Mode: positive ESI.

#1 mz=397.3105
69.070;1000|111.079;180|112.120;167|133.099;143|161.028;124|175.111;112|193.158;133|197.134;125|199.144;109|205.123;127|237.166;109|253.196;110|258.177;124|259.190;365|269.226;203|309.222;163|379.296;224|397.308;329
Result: Tentative composition C27H41O2+. Retention time: 5.7 min.
Annotated peaks: 397.308 = precursor; 309.222 = C22H29O+; 269.226 = C20H29+; 253.196 = C19H25+; 205.123 = C13H17O2+; 193.158 = C13H21O+; 175.111 = C12H15O+; 69.070 = C5H9+

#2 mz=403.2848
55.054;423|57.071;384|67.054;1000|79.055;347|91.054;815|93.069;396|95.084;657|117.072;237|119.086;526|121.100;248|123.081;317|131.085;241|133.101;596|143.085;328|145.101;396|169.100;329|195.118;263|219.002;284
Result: Small ions: 169.100 C13H13+, 145.101 C11H13+, 143.085 C11H11+, 133.101 C10H13+, 123.081 C8H11O+, 119.086 C9H11+, 93.069 C7H9+, 91.054 C7H7+, 79.055 C6H7+, 67.054 C5H7+, 57.071 C4H9+, 55.054 C4H7+. Possible markers: 91.054 (benzyl or tropylium). Retention time: 5.5 min.

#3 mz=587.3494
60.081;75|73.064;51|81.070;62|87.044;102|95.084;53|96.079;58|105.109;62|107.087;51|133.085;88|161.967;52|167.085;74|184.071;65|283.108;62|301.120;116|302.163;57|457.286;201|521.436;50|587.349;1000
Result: Small ions: 87.044 C4H7O2+, 81.070 C6H9+, 60.081 C3H10N+. Retention time: 5.7 min.

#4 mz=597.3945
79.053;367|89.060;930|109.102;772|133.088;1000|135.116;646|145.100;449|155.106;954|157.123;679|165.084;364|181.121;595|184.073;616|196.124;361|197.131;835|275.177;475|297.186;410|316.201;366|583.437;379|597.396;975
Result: Small ions: 157.123 C9H17O2+, 145.100 C11H13+, 135.116 C10H15+, 109.102 C8H13+, 89.060 C4H9O2+, 79.053 C6H7+. Possible markers: 89.060 (polyethylene glycol unit). Retention time: 5.9 min.

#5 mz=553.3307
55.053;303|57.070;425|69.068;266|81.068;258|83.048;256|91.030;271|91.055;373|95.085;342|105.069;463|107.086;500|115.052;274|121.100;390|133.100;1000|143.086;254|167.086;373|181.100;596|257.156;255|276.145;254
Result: Small ions: 143.086 C11H11+, 121.100 C9H13+, 107.086 C8H11+, 105.069 C8H9+, 95.085 C7H11+, 91.055 C7H7+, 57.070 C4H9+. Possible markers: 91.055 (benzyl or tropylium). Retention time: 5.9 min.

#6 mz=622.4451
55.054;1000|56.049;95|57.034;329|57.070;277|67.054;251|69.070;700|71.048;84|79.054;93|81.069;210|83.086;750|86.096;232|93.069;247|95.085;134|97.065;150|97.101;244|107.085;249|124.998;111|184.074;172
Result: A weak lead: PE O-27:1;O, C32H64NO8P, [M+H]+. This scan alone may not settle the call. Retention time: 5.7 min.
Annotated peaks: 107.085 = C8H11+; 97.101 = C7H13+; 97.065 = C6H9O+; 95.085 = C7H11+; 93.069 = C7H9+; 86.096 = C5H12N+; 83.086 = C6H11+; 81.069 = C6H9+; 79.054 = C6H7+; 71.048 = C4H7O+; 69.070 = C5H9+; 67.054 = C5H7+; 57.070 = C4H9+; 57.034 = C3H5O+; 56.049 = C3H6N+; 55.054 = C4H7+

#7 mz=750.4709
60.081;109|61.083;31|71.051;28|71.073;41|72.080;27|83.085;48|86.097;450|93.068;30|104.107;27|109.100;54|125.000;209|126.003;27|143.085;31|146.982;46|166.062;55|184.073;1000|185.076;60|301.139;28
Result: Small ions: 86.097 C5H12N+, 60.081 C3H10N+. Retention time: 5.6 min.

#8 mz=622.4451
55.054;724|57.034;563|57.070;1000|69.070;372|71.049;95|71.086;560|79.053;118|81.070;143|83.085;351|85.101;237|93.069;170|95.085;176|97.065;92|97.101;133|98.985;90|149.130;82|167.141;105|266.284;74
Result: The ion is C32H65NO8P+. Likely class: Glycerophospholipids. This scan alone may not settle the call. Retention time: 5.8 min.
Annotated peaks: 266.284 = C18H36N+; 97.101 = C7H13+; 97.065 = C6H9O+; 95.085 = C7H11+; 93.069 = C7H9+; 85.101 = C6H13+; 83.085 = C6H11+; 81.070 = C6H9+; 79.053 = C6H7+; 71.086 = C5H11+; 71.049 = C4H7O+; 69.070 = C5H9+; 57.070 = C4H9+; 57.034 = C3H5O+; 55.054 = C4H7+

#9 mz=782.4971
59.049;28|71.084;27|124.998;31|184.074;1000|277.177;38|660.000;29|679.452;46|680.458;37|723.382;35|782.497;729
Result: C42H73NO10P+; most likely C42H72NO10P as [M+H]+. No structure assigned. Likely class: Glycerophospholipids. Retention time: 5.5 min.
Annotated peaks: 782.497 = precursor; 679.452 = C35H68O10P+

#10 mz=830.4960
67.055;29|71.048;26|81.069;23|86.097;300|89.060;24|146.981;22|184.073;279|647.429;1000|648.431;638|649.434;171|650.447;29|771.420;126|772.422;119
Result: A weak lead: PC 36:7;O2, C44H74NO10P, [M+Na]+. Retention time: 5.6 min.
Annotated peaks: 771.420 = C41H65NaO10P+; 86.097 = C5H12N+

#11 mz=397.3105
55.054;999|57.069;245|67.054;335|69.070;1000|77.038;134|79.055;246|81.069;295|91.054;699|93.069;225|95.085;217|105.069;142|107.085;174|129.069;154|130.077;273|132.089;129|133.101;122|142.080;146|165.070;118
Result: Tentative composition C27H41O2+. Retention time: 5.5 min.
Possible structures for C27H40O2 [M+H]+ (probability): CC(C)CCCC(C)C1CCC2C3C=CC4=CC(=O)C5OC5C4(C)C3CCC12C: 0.18; none of these: 0.82
Annotated peaks: 165.070 = C13H9+; 133.101 = C10H13+; 130.077 = C10H10+•; 107.085 = C8H11+; 105.069 = C8H9+; 95.085 = C7H11+; 91.054 = C7H7+; 81.069 = C6H9+; 77.038 = C6H5+; 69.070 = C5H9+; 67.054 = C5H7+; 55.054 = C4H7+

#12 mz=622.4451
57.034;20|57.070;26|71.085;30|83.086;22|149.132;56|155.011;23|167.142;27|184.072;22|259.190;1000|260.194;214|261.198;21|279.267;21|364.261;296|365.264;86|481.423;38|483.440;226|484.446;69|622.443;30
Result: A weak lead: PE O-27:1;O, C32H64NO8P, [M+H]+. Retention time: 5.8 min.
Annotated peaks: 622.443 = precursor; 483.440 = C30H59O4+; 364.261 = C18H39NO4P+; 259.190 = C14H27O4+; 149.132 = C11H17+

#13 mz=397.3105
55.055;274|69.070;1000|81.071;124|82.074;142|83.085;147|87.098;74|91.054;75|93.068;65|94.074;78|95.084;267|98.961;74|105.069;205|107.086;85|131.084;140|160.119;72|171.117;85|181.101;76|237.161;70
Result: C27H41O2+; most likely C27H40O2 as [M+H]+. No structure assigned. Retention time: 5.5 min.
Possible structures for C27H40O2 [M+H]+ (probability): CC(C)CCCC(C)C1CCC2C3C=CC4=CC(=O)C5OC5C4(C)C3CCC12C: 0.20; CC1CCC(c2ccc(OC(=O)C3CCC(C4CCC(C)CC4)CC3)cc2)CC1: 0.05; CC(C)CC=CC(C)C1CCC2C34C=CC5(CCCCC5(C)C3=CCC12C)OO4: 0.04; none of these: 0.71
Annotated peaks: 181.101 = C14H13+; 171.117 = C13H15+; 131.084 = C10H11+; 107.086 = C8H11+; 91.054 = C7H7+; 83.085 = C6H11+; 81.071 = C6H9+; 69.070 = C5H9+; 55.055 = C4H7+

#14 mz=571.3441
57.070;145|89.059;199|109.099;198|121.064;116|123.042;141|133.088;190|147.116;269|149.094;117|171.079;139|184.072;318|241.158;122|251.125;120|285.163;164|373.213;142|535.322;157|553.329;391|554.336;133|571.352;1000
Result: Losses from the precursor: 2 H2O to 535.322. Small ions: 89.059 C4H9O2+, 57.070 C4H9+. Possible markers: 89.059 (polyethylene glycol unit). Retention time: 5.6 min.

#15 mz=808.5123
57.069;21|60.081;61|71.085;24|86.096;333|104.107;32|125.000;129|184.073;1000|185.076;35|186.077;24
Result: Likely the lipid PS 38:6 (C44H74NO10P, [M+H]+). Retention time: 5.7 min.
Annotated peaks: 125.000 = C2H6O4P+; 86.096 = C5H12N+; 60.081 = C3H10N+

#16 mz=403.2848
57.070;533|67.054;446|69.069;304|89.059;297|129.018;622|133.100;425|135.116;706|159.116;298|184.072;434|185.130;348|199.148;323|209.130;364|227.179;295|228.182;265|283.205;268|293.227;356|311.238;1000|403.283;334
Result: Small ions: 159.116 C12H15+, 135.116 C10H15+, 89.059 C4H9O2+, 67.054 C5H7+, 57.070 C4H9+. Possible markers: 89.059 (polyethylene glycol unit). Retention time: 5.5 min.

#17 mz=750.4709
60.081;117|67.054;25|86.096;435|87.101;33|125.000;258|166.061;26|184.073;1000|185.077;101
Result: Small ions: 86.096 C5H12N+, 60.081 C3H10N+. Retention time: 5.5 min.

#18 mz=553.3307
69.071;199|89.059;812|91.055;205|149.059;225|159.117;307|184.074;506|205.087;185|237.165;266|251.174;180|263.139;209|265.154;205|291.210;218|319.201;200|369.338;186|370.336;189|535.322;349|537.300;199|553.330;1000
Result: Losses from the precursor: H2O to 535.322. Small ions: 159.117 C12H15+, 91.055 C7H7+, 89.059 C4H9O2+. Possible markers: 91.055 (benzyl or tropylium), 89.059 (polyethylene glycol unit). Retention time: 5.9 min.

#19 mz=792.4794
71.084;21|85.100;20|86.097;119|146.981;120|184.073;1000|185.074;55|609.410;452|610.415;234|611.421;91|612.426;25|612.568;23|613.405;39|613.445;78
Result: A weak lead: PS 37:7, C43H70NO10P, [M+H]+. Retention time: 5.7 min.
Annotated peaks: 609.410 = C31H62O9P+; 86.097 = C5H12N+

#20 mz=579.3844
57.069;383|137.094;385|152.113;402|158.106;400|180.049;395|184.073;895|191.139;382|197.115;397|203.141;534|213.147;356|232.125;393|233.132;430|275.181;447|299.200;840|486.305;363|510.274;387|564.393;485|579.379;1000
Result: Small ions: 57.069 C4H9+. Retention time: 5.7 min.

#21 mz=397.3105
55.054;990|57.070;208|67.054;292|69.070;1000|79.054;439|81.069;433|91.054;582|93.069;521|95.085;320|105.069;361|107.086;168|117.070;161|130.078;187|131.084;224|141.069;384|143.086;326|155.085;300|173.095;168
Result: C27H41O2+; most likely C27H40O2 as [M+H]+. No structure assigned. Retention time: 5.7 min.
Possible structures for C27H40O2 [M+H]+ (probability): CC(C)CCCC(C)C1CCC2C3C=CC4=CC(=O)C5OC5C4(C)C3CCC12C: 0.29; CC(C)CCCC(C)C1CCC2C3C4OC4C4=CC(=O)C=CC4(C)C3CCC12C: 0.08; none of these: 0.63
Annotated peaks: 155.085 = C12H11+; 143.086 = C11H11+; 141.069 = C11H9+; 130.078 = C10H10+•; 117.070 = C9H9+; 107.086 = C8H11+; 105.069 = C8H9+; 95.085 = C7H11+; 93.069 = C7H9+; 91.054 = C7H7+; 81.069 = C6H9+; 79.054 = C6H7+; 69.070 = C5H9+; 67.054 = C5H7+; 57.070 = C4H9+; 55.054 = C4H7+

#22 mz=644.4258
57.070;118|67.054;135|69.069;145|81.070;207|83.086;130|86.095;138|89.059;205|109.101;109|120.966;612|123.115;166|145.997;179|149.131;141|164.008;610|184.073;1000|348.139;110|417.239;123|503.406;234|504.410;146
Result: Tentative composition C32H64NNaO8P+. Likely class: Glycerophospholipids. Retention time: 5.7 min.
Annotated peaks: 503.406 = C30H56NaO4+; 164.008 = C2H8NNaO4P+; 145.997 = C2H6NNaO3P+; 109.101 = C8H13+; 86.095 = C5H12N+; 83.086 = C6H11+; 81.070 = C6H9+; 69.069 = C5H9+; 67.054 = C5H7+; 57.070 = C4H9+

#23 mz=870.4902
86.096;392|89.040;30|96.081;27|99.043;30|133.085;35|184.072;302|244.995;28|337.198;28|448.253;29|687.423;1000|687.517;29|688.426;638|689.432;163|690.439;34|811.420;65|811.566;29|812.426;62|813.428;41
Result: A weak lead: PC 38:9;O3, C46H74NO11P, [M+Na]+. Retention time: 5.8 min.
Annotated peaks: 813.428 = C43H67NaO11P+; 86.096 = C5H12N+

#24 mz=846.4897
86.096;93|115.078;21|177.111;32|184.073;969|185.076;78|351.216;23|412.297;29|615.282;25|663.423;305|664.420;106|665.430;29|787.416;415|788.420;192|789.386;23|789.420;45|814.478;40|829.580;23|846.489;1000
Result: Losses from the precursor: C3H9N to 787.416. Small ions: 86.096 C5H12N+. Retention time: 5.6 min.

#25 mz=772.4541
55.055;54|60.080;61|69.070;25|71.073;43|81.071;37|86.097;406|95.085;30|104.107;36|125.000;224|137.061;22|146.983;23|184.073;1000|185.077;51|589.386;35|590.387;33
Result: Small ions: 86.097 C5H12N+, 60.080 C3H10N+, 55.055 C4H7+. Retention time: 5.5 min.

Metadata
Sample origin: Tunicata
MS platform: 6545 Q-TOF LC/MS
Preparation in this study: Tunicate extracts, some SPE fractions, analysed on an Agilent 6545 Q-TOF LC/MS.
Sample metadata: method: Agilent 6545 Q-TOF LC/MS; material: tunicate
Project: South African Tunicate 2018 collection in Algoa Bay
